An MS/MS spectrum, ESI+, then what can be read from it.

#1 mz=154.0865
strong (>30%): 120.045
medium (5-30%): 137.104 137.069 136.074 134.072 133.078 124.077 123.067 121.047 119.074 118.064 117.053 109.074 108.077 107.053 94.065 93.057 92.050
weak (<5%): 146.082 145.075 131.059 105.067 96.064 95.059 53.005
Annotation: Likely formula C8H11NO2 ([M+H]+, ion C8H12NO2+). Class: Pyridines and derivatives. Observed at 0.7 min.
Annotated peaks: m/z 92.050 C6H6N+ | m/z 94.065 C6H8N+ | m/z 118.064 C8H8N+ | m/z 120.045 C7H6NO+ | m/z 124.077 C7H10NO+
Structure candidates for C8H11NO2 [M+H]+, most likely first: 0.46 4-Deoxypyridoxine, Cc1ncc(CO)c(C)c1O | 0.54 not listed

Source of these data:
Source: Solanum tuberosum
Mass spectrometer: maXis Impact
Study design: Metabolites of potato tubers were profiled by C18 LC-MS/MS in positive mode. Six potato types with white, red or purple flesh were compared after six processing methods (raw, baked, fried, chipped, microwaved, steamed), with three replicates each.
Sample metadata: material: potato tuber; strain: Atlantic; flesh color: White; method: C18 reversed-phase, positive polarity, maXis Impact; treatment: Chips
Dataset: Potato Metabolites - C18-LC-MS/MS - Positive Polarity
Tags: Potato metabolites
